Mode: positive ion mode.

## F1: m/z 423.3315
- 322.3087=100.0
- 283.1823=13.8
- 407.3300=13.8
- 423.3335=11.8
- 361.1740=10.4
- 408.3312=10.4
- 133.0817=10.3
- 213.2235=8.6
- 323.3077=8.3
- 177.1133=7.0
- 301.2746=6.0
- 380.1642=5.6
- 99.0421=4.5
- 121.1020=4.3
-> Ion formula probably C22H47O7+. A better scan would help confirm this. Retention time: 6.0 min.

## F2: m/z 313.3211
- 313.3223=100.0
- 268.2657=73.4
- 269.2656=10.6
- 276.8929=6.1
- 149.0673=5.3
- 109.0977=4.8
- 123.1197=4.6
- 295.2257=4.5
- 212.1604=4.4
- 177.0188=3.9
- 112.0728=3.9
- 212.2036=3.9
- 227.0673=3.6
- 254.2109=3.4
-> Likely formula C19H40N2O ([M+H]+, ion C19H41N2O+). A better scan would help confirm this. Estimated probability 0.82. Retention time: 5.6 min.
Ranked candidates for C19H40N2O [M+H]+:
  N-[3-(dimethylamino)propyl]tetradecanamide, CCCCCCCCCCCCCC(=O)NCCCN(C)C 0.11
  none of these 0.89
Peaks:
  m/z 313.3223 C19H41N2O+ precursor
  m/z 268.2657 C17H34NO+

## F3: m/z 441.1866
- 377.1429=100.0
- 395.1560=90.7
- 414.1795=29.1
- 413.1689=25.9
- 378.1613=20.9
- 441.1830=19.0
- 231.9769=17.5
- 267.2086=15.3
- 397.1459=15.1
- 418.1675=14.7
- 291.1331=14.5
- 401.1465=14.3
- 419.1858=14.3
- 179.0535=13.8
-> Mass differences fit HCN to 414.1795. Formula: undetermined. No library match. Retention time: 6.1 min.

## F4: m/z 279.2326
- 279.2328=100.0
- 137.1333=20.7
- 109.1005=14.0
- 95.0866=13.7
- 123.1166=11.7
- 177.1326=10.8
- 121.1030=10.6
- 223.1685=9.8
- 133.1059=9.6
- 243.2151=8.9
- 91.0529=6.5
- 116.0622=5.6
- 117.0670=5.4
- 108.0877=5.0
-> Ion formula probably C18H31O2+. Retention time: 5.9 min.

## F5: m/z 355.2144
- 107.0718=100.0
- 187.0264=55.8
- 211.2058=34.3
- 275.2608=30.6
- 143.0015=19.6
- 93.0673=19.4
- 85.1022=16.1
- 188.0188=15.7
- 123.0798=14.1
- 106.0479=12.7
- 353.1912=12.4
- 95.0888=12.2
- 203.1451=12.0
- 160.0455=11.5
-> Ion formula probably C16H35O6S+. A better scan would help confirm this. Retention time: 5.8 min.

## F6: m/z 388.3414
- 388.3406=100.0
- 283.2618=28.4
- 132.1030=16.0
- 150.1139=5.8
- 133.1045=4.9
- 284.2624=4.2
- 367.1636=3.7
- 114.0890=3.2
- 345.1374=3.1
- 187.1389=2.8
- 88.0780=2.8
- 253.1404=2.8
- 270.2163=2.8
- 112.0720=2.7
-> Ion formula probably C22H46NO4+. A better scan would help confirm this. Estimated probability 0.71. Retention time: 6.2 min.
Peaks:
  m/z 388.3406 C22H46NO4+ precursor
  m/z 283.2618 C18H35O2+
  m/z 150.1139 C6H16NO3+
  m/z 132.1030 C6H14NO2+

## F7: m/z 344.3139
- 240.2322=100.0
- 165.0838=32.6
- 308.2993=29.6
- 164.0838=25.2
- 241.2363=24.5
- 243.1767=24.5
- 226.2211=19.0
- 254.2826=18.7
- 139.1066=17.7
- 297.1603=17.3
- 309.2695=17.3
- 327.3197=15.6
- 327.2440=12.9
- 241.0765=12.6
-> Ion formula probably C20H42NO3+. Retention time: 5.6 min.

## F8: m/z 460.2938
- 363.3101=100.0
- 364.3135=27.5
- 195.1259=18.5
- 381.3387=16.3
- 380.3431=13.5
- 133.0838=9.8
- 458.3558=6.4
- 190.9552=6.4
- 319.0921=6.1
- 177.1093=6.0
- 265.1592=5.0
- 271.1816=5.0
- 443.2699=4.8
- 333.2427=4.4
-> [M+NH4]+ of C20H42O8S; a weak lead is CCCCCCCCCCCCOCCOCCOCCOCCOS(=O)(=O)O or something close to it. This ion alone may not settle the call. Estimated probability 0.54. Retention time: 5.9 min.
Peaks:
  m/z 443.2699 C20H43O8S+
  m/z 363.3101 C20H43O5+

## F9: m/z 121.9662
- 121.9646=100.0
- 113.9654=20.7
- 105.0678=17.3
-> Likely inorganic or metal-containing ion. A better scan would help confirm this. Estimated probability 0.74. Retention time: 5.9 min.

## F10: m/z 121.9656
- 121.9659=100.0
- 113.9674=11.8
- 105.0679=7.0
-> Reads as iron adduct ion (FeC2H5NNa+). A better scan would help confirm this. Estimated probability 0.86. Retention time: 5.6 min.

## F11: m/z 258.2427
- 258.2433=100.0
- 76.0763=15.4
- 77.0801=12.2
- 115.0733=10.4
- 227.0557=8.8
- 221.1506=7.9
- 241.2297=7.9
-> Ion formula probably C15H32NO2+. Retention time: 5.6 min.

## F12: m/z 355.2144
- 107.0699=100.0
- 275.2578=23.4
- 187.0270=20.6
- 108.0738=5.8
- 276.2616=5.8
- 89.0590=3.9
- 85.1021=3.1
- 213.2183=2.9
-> Likely 2-(2-dodecoxyethoxy)ethyl hydrogen sulfate, CCCCCCCCCCCCOCCOCCOS(=O)(=O)O or a close isomer (C16H34O6S, [M+H]+). Estimated probability 0.76. Retention time: 5.8 min.
Ranked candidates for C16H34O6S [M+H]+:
  2-(2-dodecoxyethoxy)ethyl hydrogen sulfate, CCCCCCCCCCCCOCCOCCOS(=O)(=O)O 0.76
  none of these 0.24
Peaks:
  m/z 275.2578 C16H35O3+
  m/z 187.0270 C4H11O6S+
  m/z 107.0699 C4H11O3+

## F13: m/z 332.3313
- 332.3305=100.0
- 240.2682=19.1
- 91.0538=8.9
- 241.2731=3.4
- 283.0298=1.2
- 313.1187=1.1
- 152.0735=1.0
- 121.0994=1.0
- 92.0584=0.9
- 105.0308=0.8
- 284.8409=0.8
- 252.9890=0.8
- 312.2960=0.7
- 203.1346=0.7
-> Benzyl-dimethyl-tetradecylammonium, CCCCCCCCCCCCCC[N+](C)(C)Cc1ccccc1 or a close isomer (C23H42N, [M]+). A better scan would help confirm this. Estimated probability 0.93. Retention time: 6.5 min.
Ranked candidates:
  Benzyl-dimethyl-tetradecylammonium, CCCCCCCCCCCCCC[N+](C)(C)Cc1ccccc1 as [M]+ 0.39
  N-benzylhexadecan-1-amine, CCCCCCCCCCCCCCCCNCc1ccccc1 as [M+H]+ 0.04
  N-benzyl-14-methylpentadecan-1-amine, CC(C)CCCCCCCCCCCCCNCc1ccccc1 as [M+H]+ 0.03
  none of these 0.54
Peaks:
  m/z 332.3305 C23H42N+ precursor
  m/z 240.2682 C16H34N+
  m/z 91.0538 C7H7+

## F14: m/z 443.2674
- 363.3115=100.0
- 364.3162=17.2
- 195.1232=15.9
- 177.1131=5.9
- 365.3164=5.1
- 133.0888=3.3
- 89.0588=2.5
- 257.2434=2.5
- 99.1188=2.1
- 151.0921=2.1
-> [M+H]+ of C20H42O8S; a weak lead is CCCCCCCCCCCCOCCOCCOCCOCCOS(=O)(=O)O or something close to it. A better scan would help confirm this. Estimated probability 0.53. Retention time: 5.9 min.
Ranked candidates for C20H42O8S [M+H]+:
  CCCCCCCCCCCCOCCOCCOCCOCCOS(=O)(=O)O 0.53
  none of these 0.47
Peaks:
  m/z 363.3115 C20H43O5+
  m/z 195.1232 C8H19O5+
  m/z 177.1131 C8H17O4+

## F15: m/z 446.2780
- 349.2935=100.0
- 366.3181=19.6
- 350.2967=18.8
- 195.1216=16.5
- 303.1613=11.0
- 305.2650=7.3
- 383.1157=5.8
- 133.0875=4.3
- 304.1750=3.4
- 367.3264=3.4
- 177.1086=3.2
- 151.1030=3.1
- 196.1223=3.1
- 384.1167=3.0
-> Ion formula probably C19H44NO8S+. This ion alone may not settle the call. Estimated probability 0.89. Retention time: 5.6 min.
Peaks:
  m/z 349.2935 C19H41O5+

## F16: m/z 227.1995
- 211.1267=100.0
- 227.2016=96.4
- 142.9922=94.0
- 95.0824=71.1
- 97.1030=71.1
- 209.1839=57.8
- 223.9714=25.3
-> Ion formula C14H27O2+; adduct and structure open. A better scan would help confirm this. Some main peaks are unassigned, so the spectrum may be mixed. Retention time: 6.4 min.

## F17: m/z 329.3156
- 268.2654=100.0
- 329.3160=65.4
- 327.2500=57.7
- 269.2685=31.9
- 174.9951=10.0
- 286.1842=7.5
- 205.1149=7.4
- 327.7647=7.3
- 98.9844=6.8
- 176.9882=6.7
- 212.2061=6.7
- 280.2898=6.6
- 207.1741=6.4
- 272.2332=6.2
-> Likely formula C19H40N2O2 ([M+H]+, ion C19H41N2O2+). A better scan would help confirm this. Estimated probability 0.89. Retention time: 5.6 min.
Ranked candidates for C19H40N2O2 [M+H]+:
  N,N-dimethyl-3-(tetradecanoylamino)propan-1-amine oxide, CCCCCCCCCCCCCC(=O)NCCC[N+](C)(C)[O-] 0.42
  none of these 0.58
Peaks:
  m/z 329.3160 C19H41N2O2+ precursor
  m/z 268.2654 C17H34NO+

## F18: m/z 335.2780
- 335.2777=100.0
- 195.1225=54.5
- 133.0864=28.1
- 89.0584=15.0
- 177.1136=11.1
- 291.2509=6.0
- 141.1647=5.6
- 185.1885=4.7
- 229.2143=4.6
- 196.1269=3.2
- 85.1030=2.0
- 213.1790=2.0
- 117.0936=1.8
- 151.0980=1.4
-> Likely formula C18H38O5 ([M+H]+, ion C18H39O5+). A better scan would help confirm this. Estimated probability 0.87. Retention time: 6.0 min.
Ranked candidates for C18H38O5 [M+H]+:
  2-[2-[2-(2-decoxyethoxy)ethoxy]ethoxy]ethanol, CCCCCCCCCCOCCOCCOCCOCCO 0.31
  2-[2-[2-[2-(2-methylnonoxy)ethoxy]ethoxy]ethoxy]ethanol, CCCCCCCC(C)COCCOCCOCCOCCO 0.04
  2-[2-[2-[2-(3-methylnonoxy)ethoxy]ethoxy]ethoxy]ethanol, CCCCCCC(C)CCOCCOCCOCCOCCO 0.03
  2-[2-[2-[2-(6-methylnonoxy)ethoxy]ethoxy]ethoxy]ethanol, CCCC(C)CCCCCOCCOCCOCCOCCO 0.03
  none of these 0.59
Peaks:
  m/z 335.2777 C18H39O5+ precursor
  m/z 195.1225 C8H19O5+
  m/z 141.1647 C10H21+

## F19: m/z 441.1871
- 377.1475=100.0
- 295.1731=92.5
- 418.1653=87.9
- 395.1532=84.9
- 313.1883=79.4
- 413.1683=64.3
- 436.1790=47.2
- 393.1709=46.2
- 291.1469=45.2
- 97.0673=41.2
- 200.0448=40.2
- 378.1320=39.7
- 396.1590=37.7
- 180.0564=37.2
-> Formula: undetermined. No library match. Retention time: 6.0 min.

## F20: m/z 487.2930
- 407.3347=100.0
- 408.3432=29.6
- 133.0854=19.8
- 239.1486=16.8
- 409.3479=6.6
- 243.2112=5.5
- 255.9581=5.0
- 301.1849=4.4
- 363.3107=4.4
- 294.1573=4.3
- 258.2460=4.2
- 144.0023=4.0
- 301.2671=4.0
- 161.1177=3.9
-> Likely C12-alkyl-5-ethoxy-sulfate, CCCCCCCCCCCCOCCOCCOCCOCCOCCOS(=O)(=O)O or a close isomer (C22H46O9S, [M+H]+). Class: Organic sulfuric acids and derivatives. Estimated probability 0.71. Retention time: 6.0 min.
Ranked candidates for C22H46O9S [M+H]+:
  C12-alkyl-5-ethoxy-sulfate, CCCCCCCCCCCCOCCOCCOCCOCCOCCOS(=O)(=O)O 0.71
  none of these 0.29
Peaks:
  m/z 407.3347 C22H47O6+
  m/z 363.3107 C20H43O5+
  m/z 243.2112 C18H27+
  m/z 133.0854 C6H13O3+

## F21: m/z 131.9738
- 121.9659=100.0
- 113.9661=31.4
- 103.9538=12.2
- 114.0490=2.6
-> Likely inorganic or metal-containing ion. Estimated probability 0.80. Retention time: 6.4 min.

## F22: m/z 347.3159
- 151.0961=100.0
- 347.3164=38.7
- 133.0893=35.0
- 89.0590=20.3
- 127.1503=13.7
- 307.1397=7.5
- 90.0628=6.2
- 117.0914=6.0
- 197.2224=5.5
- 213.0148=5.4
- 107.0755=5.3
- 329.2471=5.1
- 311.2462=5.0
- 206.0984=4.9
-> Likely 2-[2-(2-tetradecoxyethoxy)ethoxy]ethanol, CCCCCCCCCCCCCCOCCOCCOCCO or a close isomer (C20H42O4, [M+H]+). Estimated probability 0.70. Retention time: 6.8 min.
Ranked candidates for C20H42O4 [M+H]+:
  2-[2-(2-tetradecoxyethoxy)ethoxy]ethanol, CCCCCCCCCCCCCCOCCOCCOCCO 0.70
  none of these 0.30
Peaks:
  m/z 347.3164 C20H43O4+ precursor
  m/z 151.0961 C6H15O4+
  m/z 117.0914 C6H13O2+

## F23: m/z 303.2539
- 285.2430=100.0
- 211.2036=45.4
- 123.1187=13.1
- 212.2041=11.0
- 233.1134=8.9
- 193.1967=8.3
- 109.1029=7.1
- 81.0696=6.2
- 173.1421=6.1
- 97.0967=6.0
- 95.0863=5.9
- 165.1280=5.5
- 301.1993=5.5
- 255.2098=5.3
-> Tentatively the lipid MG 14:0 (C17H34O4, [M+H]+). A better scan would help confirm this. Estimated probability 0.68. Retention time: 6.5 min.
Peaks:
  m/z 285.2430 C17H33O3+
  m/z 193.1967 C14H25+
  m/z 165.1280 C11H17O+
  m/z 95.0863 C7H11+
  m/z 81.0696 C6H9+

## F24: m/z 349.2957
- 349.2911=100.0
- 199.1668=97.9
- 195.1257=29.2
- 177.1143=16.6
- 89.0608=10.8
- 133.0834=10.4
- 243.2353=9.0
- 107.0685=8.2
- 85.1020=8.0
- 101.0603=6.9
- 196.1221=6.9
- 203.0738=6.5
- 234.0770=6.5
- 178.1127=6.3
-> By mass alone: 89.0608 C4H9O2+, 85.1020 C6H13+. Formula: undetermined. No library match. Retention time: 5.6 min.

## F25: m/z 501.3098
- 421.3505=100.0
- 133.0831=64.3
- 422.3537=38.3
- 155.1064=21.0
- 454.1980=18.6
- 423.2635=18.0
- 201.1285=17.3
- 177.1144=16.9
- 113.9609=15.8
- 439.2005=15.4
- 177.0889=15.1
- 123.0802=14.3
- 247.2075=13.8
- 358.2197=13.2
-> Ion formula probably C23H49O9S+. A better scan would help confirm this. Retention time: 6.6 min.

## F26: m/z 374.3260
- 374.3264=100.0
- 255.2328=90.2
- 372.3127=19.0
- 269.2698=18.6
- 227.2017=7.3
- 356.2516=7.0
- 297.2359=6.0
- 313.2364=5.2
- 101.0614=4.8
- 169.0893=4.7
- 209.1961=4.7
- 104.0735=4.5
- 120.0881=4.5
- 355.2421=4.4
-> Ion formula probably C21H44NO4+. A better scan would help confirm this. Estimated probability 0.88. Retention time: 5.7 min.
Peaks:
  m/z 374.3264 C21H44NO4+ precursor
  m/z 255.2328 C16H31O2+
  m/z 227.2017 C14H27O2+

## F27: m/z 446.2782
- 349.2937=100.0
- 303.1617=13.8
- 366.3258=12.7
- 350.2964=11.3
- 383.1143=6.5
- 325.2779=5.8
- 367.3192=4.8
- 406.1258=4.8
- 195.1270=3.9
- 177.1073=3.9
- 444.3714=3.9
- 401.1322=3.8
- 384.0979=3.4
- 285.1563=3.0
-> Ion formula probably C19H44NO8S+. This ion alone may not settle the call. Estimated probability 0.83. Retention time: 5.6 min.
Peaks:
  m/z 349.2937 C19H41O5+

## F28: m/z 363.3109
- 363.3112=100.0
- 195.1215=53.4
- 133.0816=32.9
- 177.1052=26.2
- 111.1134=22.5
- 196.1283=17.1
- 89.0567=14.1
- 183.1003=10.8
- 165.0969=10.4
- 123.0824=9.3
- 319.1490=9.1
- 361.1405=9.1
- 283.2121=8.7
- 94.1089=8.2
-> [M+H]+ of C20H42O5; a weak lead is 3,6,9,12-Tetraoxatetracosan-1-ol, CCCCCCCCCCCCOCCOCCOCCOCCO or something close to it. Retention time: 5.9 min.

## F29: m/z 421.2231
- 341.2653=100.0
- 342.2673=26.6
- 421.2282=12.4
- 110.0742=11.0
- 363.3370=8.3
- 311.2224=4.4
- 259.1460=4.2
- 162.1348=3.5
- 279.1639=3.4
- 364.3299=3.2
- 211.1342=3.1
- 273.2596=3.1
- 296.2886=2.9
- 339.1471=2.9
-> Ion formula probably C18H38NaO7S+. Estimated probability 0.58. Retention time: 5.9 min.
Ranked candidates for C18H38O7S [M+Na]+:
  2-[2-(2-dodecoxyethoxy)ethoxy]ethyl hydrogen sulfate, CCCCCCCCCCCCOCCOCCOCCOS(=O)(=O)O 0.44
  none of these 0.56
Peaks:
  m/z 421.2282 C18H38NaO7S+ precursor
  m/z 341.2653 C18H38NaO4+
  m/z 311.2224 C18H31O4+

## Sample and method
Organism: Homo sapiens
Mass spectrometer: maXis
Preparation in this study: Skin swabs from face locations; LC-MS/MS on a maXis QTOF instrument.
Sample metadata: treatment: Colgate facial cleanser; material: facial skin swab; time: day 14, 84 hours after use
Project: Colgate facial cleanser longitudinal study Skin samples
